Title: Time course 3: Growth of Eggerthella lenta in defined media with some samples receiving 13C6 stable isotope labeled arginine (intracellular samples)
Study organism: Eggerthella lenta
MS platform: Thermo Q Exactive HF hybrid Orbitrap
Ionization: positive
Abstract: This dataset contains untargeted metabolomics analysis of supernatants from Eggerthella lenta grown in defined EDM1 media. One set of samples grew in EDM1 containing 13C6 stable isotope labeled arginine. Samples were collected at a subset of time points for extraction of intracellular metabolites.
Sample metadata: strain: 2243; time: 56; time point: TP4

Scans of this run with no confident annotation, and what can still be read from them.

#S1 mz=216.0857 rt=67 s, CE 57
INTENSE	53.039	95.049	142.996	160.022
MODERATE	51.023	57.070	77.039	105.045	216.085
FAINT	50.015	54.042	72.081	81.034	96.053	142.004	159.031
Mass differences fit C4H8 to 160.022. Fragments with one fitting formula: 105.045 C6H5N2+, 95.049 C6H7O+, 81.034 C5H5O+, 77.039 C6H5+, 72.081 C4H10N+, 57.070 C4H9+, 53.039 C4H5+, 51.023 C4H3+.

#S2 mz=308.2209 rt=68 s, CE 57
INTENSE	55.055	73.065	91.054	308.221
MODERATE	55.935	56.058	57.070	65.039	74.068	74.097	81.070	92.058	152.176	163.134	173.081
Fragments with one fitting formula: 91.054 C7H7+, 81.070 C6H9+, 74.097 C4H12N+, 73.065 C4H9O+, 65.039 C5H5+, 57.070 C4H9+, 55.055 C4H7+. Commonly read as 91.054 (benzyl or tropylium), though other structures fit. The spectrum may be mixed.

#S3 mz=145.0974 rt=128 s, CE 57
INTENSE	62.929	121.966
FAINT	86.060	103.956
Best ion formula, uncertain: C6H13N2O2+. Some main peaks are unassigned, so the spectrum may be mixed. The spectrum may be mixed.

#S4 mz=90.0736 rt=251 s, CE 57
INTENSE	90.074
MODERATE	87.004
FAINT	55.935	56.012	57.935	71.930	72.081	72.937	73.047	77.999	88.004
Mass differences fit NH3 to 73.047.

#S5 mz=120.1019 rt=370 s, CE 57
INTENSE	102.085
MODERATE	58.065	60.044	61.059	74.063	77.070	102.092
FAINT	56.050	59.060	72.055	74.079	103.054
Fragments with one fitting formula: 102.092 C5H12NO+, 58.065 C3H8N+. The spectrum may be mixed.

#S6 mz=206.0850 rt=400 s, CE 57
INTENSE	85.065 [C5H9O+]	117.037 [C5H9OS+ (C3H7NO2 lost)]	122.027 [C3H8NO2S+ (C5H8O lost)]
MODERATE	58.995 [C2H3S+]	67.054 [C5H7+]	76.022 [C2H6NS+]	88.021 [C3H6NS+]	116.053 [C5H10NS+ (C3H6O3 lost)]
FAINT	59.990 [CH2NS+]	95.883	141.975
C8H16NO3S+; most likely C8H15NO3S as [M+H]+. No structure assigned. Class: Carboxylic acids and derivatives.
Possible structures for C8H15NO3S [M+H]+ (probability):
CCC(=O)CCSCC(N)C(=O)O (in silico) 0.20
other 0.80

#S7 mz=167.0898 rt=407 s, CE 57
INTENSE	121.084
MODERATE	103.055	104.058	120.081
Ion formula C9H12NO2+; adduct and structure open. The selected precursor is its M+1 isotope peak.

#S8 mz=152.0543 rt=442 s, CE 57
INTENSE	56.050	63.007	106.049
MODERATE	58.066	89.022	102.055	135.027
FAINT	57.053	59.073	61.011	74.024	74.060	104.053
Mass differences fit NH3 to 135.027, CH2O2 to 106.049. Fragments with one fitting formula: 102.055 C4H8NO2+, 74.060 C3H8NO+, 74.024 C2H4NO2+.

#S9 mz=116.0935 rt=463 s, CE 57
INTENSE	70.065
Likely multiply charged ion. Another ion of the same compound would help confirm this. The spectrum may be mixed.

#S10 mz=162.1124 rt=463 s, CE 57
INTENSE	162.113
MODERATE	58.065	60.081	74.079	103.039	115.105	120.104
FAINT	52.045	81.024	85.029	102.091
Best ion formula, uncertain: C7H16NO3+. The spectrum may be mixed.

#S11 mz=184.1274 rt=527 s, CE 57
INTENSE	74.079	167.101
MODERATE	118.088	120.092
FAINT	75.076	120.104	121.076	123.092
Mass differences fit NH3 to 167.101.

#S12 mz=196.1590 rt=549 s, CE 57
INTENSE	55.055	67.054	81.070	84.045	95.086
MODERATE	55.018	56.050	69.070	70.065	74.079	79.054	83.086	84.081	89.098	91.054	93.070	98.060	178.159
No annotation. The spectrum may be mixed.

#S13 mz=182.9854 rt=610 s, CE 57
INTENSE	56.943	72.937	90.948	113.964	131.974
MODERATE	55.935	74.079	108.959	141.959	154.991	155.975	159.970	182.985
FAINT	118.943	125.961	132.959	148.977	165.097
Likely inorganic or metal-containing ion.
